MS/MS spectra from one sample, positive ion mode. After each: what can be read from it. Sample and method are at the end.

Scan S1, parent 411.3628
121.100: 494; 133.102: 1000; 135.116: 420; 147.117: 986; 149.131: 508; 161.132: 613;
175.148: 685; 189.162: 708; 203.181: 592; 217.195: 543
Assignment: The ion is C29H47O+. This scan alone may not settle the call. Confidence 0.96. It comes off at 483 s.
Annotated peaks: 133.102 = C10H13+ | 135.116 = C10H15+ | 147.117 = C11H15+ | 161.132 = C12H17+ | 175.148 = C13H19+ | 217.195 = C16H25+

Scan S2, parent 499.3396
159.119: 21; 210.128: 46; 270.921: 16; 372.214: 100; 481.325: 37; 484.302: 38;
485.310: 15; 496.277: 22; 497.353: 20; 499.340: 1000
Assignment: Tentative composition C24H52O8P+. This scan alone may not settle the call. It comes off at 476 s.

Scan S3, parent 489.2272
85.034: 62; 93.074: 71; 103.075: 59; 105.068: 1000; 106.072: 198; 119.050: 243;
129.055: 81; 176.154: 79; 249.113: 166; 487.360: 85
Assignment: Tentative composition C30H33O6+. Another ion of the same compound would help confirm this. It comes off at 451 s.

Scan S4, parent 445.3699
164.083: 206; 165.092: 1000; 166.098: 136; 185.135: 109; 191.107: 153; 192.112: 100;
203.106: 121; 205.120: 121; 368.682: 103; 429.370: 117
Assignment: No confident formula. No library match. It comes off at 527 s.

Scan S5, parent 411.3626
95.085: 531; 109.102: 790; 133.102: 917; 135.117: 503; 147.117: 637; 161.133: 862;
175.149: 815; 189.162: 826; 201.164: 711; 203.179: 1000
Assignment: Likely formula C29H46O ([M+H]+, ion C29H47O+). Confidence 0.82. It comes off at 493 s.
Annotated peaks: 95.085 = C7H11+ | 133.102 = C10H13+ | 135.117 = C10H15+ | 147.117 = C11H15+ | 161.133 = C12H17+ | 175.149 = C13H19+ | 201.164 = C15H21+ | 203.179 = C15H23+
Ranked candidates for C29H46O [M+H]+: CC1(C)CCC2CCC3(C)C(=CCC4C5(C)CCC(=O)C(C)(C)C5CCC43C)C2C1: 29% | CC1CCC2(C)CCC3(C)C(=CCC4C5(C)CCC(=O)C(C)C5CCC43C)C2C1C: 3% | not listed: 68%

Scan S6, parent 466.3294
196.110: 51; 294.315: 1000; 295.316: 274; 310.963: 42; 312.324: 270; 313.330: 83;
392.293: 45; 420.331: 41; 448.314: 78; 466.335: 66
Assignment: Probably LPE O-18:1, C23H48NO6P, as [M+H]+. This scan alone may not settle the call. Confidence 0.71. It comes off at 440 s.
Annotated peaks: 196.110 = C7H19NO3P+ | 294.315 = C20H40N+ | 392.293 = C20H43NO4P+

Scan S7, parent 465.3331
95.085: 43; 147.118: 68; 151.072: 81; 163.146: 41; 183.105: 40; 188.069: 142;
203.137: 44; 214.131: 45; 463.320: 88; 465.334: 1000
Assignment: Tentative composition C29H46NaO3+. This scan alone may not settle the call. It comes off at 462 s.

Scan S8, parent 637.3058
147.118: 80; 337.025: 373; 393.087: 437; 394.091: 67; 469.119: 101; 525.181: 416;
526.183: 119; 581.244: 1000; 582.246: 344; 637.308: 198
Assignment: Tentative composition C33H51O8P2+. Confidence 0.58. It comes off at 488 s.
Annotated peaks: 337.025 = C18H10O5P+ | 393.087 = C15H23O8P2+ | 525.181 = C25H35O8P2+ | 581.244 = C29H43O8P2+ | 637.308 = precursor
Ranked candidates for C33H50O8P2 [M+H]+: CC(C)(C)c1ccc(OP2(=O)OCC3(CO2)COP(=O)(Oc2ccc(C(C)(C)C)cc2C(C)(C)C)OC3)c(C(C)(C)C)c1: 47% | not listed: 53%

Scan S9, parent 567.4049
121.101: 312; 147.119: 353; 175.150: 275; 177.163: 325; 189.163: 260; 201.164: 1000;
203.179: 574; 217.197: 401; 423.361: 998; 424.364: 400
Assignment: Tentative composition C36H55O5+. Confidence 0.88. It comes off at 467 s.
Annotated peaks: 121.101 = C9H13+ | 177.163 = C13H21+ | 189.163 = C14H21+ | 201.164 = C15H21+ | 203.179 = C15H23+ | 423.361 = C30H47O+
Ranked candidates for C36H56O6 [M+H-H2O]+: CC1=C(O)C(=O)CC(OC2CC(C)(C)CC3C4=CCC5C6(C)CCC(O)C(C)(CO)C6CCC5(C)C4(C)CCC23C)O1: 14% | not listed: 86%

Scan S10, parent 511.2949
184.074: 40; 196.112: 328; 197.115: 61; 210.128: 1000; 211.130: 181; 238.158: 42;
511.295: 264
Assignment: [M+H]+ of C33H38N2O3; best candidate, uncertain: CCOC(=O)C=Cc1cccc(N(Cc2ccc(-c3ccc(N(C)C)cc3)cc2)C(=O)C2CCCCC2)c1. Confidence 0.53. It comes off at 446 s.
Annotated peaks: 196.112 = C14H14N+ | 210.128 = C15H16N+ | 238.158 = C17H20N+ | 511.295 = precursor
Ranked candidates for C33H38N2O3 [M+H]+: CCOC(=O)C=Cc1cccc(N(Cc2ccc(-c3ccc(N(C)C)cc3)cc2)C(=O)C2CCCCC2)c1: 53% | not listed: 47%

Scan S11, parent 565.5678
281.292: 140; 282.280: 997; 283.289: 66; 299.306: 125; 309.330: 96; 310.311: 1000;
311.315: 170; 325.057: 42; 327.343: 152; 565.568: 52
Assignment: The ion is C36H73N2O2+. This scan alone may not settle the call. It comes off at 538 s.

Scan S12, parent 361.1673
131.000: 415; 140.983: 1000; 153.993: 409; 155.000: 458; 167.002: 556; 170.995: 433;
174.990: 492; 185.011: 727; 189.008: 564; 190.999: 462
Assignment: Reads as metal adduct ion. Confidence 0.82. It comes off at 473 s.

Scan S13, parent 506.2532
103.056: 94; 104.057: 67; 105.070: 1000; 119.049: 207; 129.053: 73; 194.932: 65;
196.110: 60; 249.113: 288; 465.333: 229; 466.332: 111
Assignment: Likely formula C30H32O6 ([M+NH4]+, ion C30H36NO6+). This scan alone may not settle the call. Confidence 0.76. It comes off at 454 s.
Annotated peaks: 105.070 = C8H9+ | 119.049 = C8H7O+
Ranked candidates for C30H32O6 [M+NH4]+: Cc1ccc(C2OCC(C3OC(c4ccc(C)cc4)OC4COC(c5ccc(C)cc5)OC43)O2)cc1: 14% | not listed: 86%

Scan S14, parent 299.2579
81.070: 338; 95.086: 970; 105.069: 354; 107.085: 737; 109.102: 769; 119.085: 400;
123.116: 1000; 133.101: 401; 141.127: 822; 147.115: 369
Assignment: [M+H]+ of C18H34O3; best candidate, uncertain: 10-Oxooctadecanoic acid, CCCCCCCCC(=O)CCCCCCCCC(=O)O. Class: Fatty Acyls. Confidence 0.62. It comes off at 436 s.
Annotated peaks: 81.070 = C6H9+ | 95.086 = C7H11+ | 107.085 = C8H11+ | 119.085 = C9H11+ | 123.116 = C9H15+ | 133.101 = C10H13+ | 141.127 = C9H17O+
Ranked candidates for C18H34O3 [M+H]+: 10-Oxooctadecanoic acid, CCCCCCCCC(=O)CCCCCCCCC(=O)O: 62% | not listed: 38%

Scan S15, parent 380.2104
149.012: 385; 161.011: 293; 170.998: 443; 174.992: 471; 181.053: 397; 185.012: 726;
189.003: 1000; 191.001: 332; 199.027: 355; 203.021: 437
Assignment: Reads as metal adduct ion. Confidence 0.60. It comes off at 503 s.

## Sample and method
Species: Mus musculus
MS platform: impact
Study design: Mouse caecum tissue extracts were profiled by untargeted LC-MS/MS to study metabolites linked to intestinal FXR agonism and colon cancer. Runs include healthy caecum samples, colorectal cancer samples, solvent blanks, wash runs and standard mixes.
Sample metadata: extract: methanol-water (1:1); method: C18 RP-UHPLC, Bruker Maxis Impact, positive ESI; material: caecum tissue; health: healthy
Project: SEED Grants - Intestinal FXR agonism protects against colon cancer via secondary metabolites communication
Keywords: SEED Grants, Mouse, GNPS, Metabolomics
